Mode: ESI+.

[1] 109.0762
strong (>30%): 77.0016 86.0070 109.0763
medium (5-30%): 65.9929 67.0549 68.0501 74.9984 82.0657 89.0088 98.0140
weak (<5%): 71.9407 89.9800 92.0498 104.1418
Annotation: Mass differences fit HCN to 82.0657. Best ion formula, uncertain: C6H9N2+. This spectrum alone may not be enough to confirm it. It comes off at 1021 s.

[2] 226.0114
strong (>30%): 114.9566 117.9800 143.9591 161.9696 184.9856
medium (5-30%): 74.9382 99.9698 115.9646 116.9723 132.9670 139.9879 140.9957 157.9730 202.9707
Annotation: Likely inorganic or metal-containing ion. Estimated probability 0.80. It comes off at 1035 s.

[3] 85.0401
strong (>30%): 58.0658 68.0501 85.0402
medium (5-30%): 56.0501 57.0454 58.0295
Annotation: Mass differences fit HCN to 58.0295, CO to 57.0454. Low-mass fragments fit 58.0295 C2H4NO+, 57.0454 C2H5N2+. It comes off at 1029 s.

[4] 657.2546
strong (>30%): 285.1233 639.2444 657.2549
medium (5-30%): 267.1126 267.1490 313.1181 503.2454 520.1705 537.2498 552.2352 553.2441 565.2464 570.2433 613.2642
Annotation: Best ion formula, uncertain: C35H37N4O9+. Estimated probability 0.57. It comes off at 1025 s.

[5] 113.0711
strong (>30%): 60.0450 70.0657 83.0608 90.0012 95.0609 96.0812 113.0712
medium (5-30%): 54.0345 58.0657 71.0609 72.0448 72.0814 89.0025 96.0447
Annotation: Mass differences fit H2O to 95.0609, CH2O to 83.0608, C2H2O to 71.0609, HNCO to 70.0657. C5H9N2O+; most likely C5H8N2O as [M+H]+. No structure assigned. Estimated probability 0.74. It comes off at 1023 s.
Structure candidates for C5H8N2O [M+H]+, most likely first: 3-(2-oxoethylamino)propanenitrile, N#CCCNCC=O 0.13; 2H-pyrimidin-1-ylmethanol, OCN1C=CC=NC1 0.09; something else 0.78

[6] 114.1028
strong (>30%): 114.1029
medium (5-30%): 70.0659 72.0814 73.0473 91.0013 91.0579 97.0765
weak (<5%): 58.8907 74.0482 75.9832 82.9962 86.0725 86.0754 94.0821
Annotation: Mass differences fit NH3 to 97.0765, C2H4 to 86.0725. The ion is C5H12N3+. This scan alone may not settle the call. It comes off at 1021 s.

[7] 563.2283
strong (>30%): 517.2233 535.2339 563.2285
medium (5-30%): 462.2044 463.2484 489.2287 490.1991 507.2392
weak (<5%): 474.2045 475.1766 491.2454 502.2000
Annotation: Mass differences fit CO to 535.2339, CH2O2 to 517.2233, C2H2O3 to 489.2287. Ranked ion formulas (unconfirmed): C32H35O9+, score 0.74; C26H41Cl2N2O7+, score 0.08. Top candidate: [M+H]+ of C32H34O9. It comes off at 1033 s.

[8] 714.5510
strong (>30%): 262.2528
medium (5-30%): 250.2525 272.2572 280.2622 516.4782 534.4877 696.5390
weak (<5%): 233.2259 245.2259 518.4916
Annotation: Mass differences fit C6H12O6 to 534.4877. C40H76NO9+; most likely C40H75NO9 as [M+H]+. No structure assigned. Class: Sphingolipids. Estimated probability 0.96. It comes off at 1024 s.

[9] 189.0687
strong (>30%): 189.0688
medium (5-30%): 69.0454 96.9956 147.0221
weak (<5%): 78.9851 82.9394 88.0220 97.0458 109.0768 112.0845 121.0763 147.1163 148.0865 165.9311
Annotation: Mass differences fit C3H6 to 147.0221. Low-mass fragments fit 109.0768 C6H9N2+, 69.0454 C3H5N2+. It comes off at 1037 s.

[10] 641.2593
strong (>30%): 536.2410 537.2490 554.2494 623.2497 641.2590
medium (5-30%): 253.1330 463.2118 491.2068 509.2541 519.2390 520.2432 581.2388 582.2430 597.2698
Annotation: Mass differences fit H2O to 623.2497, C2H4O2 to 581.2388. Best ion formula, uncertain: C35H37N4O8+. Estimated probability 0.51. It comes off at 1025 s.

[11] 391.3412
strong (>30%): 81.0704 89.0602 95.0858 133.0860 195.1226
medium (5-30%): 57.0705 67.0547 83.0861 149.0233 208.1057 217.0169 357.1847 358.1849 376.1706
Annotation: C22H47O5+; most likely C22H46O5 as [M+H]+. No structure assigned. Estimated probability 0.81. It comes off at 1021 s.
Structure candidates for C22H46O5 [M+H]+, most likely first: 2-[2-[2-(2-tetradecoxyethoxy)ethoxy]ethoxy]ethanol, CCCCCCCCCCCCCCOCCOCCOCCOCCO 0.38; 2-[2-[2-(2-tetradecan-6-yloxyethoxy)ethoxy]ethoxy]ethanol, CCCCCCCCC(CCCCC)OCCOCCOCCOCCO 0.06; 2-[2-[2-(2-tetradecan-7-yloxyethoxy)ethoxy]ethoxy]ethanol, CCCCCCCC(CCCCCC)OCCOCCOCCOCCO 0.03; 1-[2-[2-(2-hydroxyethoxy)ethoxy]ethoxy]hexadecan-2-ol, CCCCCCCCCCCCCCC(O)COCCOCCOCCO 0.03; something else 0.50

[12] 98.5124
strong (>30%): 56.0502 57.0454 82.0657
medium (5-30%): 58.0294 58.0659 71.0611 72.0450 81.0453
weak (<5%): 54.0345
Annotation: No annotation. It comes off at 1019 s.

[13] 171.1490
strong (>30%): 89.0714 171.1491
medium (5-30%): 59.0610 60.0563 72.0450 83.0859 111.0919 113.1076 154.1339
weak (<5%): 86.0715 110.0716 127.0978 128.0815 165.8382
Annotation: [M+H]+ of C9H18N2O; best candidate, uncertain: 3-Cyclohexyl-1,1-dimethylurea, CN(C)C(=O)NC1CCCCC1. Estimated probability 0.66. It comes off at 1035 s.
Structure candidates for C9H18N2O [M+H]+, most likely first: 3-Cyclohexyl-1,1-dimethylurea, CN(C)C(=O)NC1CCCCC1 0.66; something else 0.34

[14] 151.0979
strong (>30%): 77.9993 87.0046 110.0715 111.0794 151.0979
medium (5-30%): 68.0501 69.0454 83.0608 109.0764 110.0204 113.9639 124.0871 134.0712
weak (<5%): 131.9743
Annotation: Mass differences fit NH3 to 134.0712, HCN to 124.0871. The ion is C7H11N4+. It comes off at 1027 s.

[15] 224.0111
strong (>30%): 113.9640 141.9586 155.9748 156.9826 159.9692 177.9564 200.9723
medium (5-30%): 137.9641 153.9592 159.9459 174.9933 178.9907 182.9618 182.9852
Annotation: Likely inorganic or metal-containing ion. Estimated probability 0.80. It comes off at 1029 s.

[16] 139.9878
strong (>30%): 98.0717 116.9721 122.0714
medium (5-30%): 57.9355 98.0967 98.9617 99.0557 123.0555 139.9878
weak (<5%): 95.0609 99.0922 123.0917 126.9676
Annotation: Likely inorganic or metal-containing ion. This scan alone may not settle the call. Estimated probability 0.78. It comes off at 1023 s.

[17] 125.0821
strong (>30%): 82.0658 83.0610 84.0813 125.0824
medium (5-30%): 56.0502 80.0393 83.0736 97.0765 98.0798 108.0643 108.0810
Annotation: C5H9N4+; most likely C5H8N4 as [M+H]+. No structure assigned. It comes off at 1039 s.

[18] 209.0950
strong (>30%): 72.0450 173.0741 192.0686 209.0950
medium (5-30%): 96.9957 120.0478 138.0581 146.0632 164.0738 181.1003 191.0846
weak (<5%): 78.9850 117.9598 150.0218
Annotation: Mass differences fit NH3 to 192.0686, H2O to 191.0846, 2 H2O to 173.0741. Best ion formula, uncertain: C7H17N2O3S+. This spectrum alone may not be enough to confirm it. Estimated probability 0.84. It comes off at 1032 s.

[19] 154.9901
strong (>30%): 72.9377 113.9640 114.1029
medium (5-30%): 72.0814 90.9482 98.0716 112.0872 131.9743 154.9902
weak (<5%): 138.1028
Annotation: Reads as iron adduct ion (FeC4H7N2O+). Estimated probability 0.95. It comes off at 1028 s.

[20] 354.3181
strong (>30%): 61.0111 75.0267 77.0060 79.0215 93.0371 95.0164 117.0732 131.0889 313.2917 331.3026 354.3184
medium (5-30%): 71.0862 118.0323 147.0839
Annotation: Low-mass fragments fit 71.0862 C5H11+. It comes off at 1024 s.

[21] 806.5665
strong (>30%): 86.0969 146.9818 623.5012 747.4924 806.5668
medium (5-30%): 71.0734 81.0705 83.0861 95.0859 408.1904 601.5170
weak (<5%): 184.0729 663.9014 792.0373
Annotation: C44H82NNaO8P+; most likely C44H82NO8P as [M+Na]+. No structure assigned. Class: Glycerophospholipids. Estimated probability 0.81. It comes off at 1039 s.

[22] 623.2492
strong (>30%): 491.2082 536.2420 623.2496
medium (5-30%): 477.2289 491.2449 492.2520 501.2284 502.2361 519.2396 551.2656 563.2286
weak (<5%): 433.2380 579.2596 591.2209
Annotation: Mass differences fit C2H4O2 to 563.2286, C5H8O4 to 491.2082. Ranked ion formulas (unconfirmed): C34H39O11+, score 0.88; C35H35N4O7+, score 0.10. Top candidate: [M+H]+ of C34H38O11. It comes off at 1033 s.

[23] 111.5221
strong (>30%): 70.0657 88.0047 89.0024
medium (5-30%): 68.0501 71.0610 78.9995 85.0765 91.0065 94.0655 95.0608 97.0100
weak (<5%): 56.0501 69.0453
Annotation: No confident match or formula. It comes off at 1034 s.

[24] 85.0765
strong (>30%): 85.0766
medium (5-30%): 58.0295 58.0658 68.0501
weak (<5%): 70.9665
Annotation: Mass differences fit NH3 to 68.0501, HCN to 58.0658. C4H9N2+; most likely C4H8N2 as [M+H]+. No structure assigned. Estimated probability 0.84. It comes off at 1023 s.

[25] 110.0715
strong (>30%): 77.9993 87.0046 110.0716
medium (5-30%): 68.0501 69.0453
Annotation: Best ion formula, uncertain: C5H8N3+. This scan alone may not settle the call. Some main peaks are unassigned, so the spectrum may be mixed. It comes off at 1026 s.

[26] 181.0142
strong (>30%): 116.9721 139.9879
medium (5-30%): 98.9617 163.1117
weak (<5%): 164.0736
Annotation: Likely inorganic or metal-containing ion. This scan alone may not settle the call. Estimated probability 0.78. It comes off at 1024 s.

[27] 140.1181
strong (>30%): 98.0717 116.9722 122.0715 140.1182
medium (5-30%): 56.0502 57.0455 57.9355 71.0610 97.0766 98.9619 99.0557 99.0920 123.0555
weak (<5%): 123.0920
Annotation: Mass differences fit C3H6 to 98.0717. The ion is C7H14N3+. It comes off at 1034 s.

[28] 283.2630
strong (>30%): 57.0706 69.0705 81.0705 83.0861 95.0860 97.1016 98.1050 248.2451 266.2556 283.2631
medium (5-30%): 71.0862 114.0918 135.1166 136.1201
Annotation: The ion is C18H35O2+. Estimated probability 0.99. It comes off at 1040 s.

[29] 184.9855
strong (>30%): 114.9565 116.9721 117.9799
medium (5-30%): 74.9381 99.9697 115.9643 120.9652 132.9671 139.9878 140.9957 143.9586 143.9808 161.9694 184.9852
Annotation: Likely inorganic or metal-containing ion. Estimated probability 0.80. It comes off at 1029 s.

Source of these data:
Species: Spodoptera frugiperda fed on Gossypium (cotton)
MS platform: Q Exactive
Preparation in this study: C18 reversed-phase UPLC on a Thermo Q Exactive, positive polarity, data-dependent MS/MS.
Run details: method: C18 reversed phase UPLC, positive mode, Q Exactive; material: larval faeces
Project: Massive Cotton pos gutcontent faeces
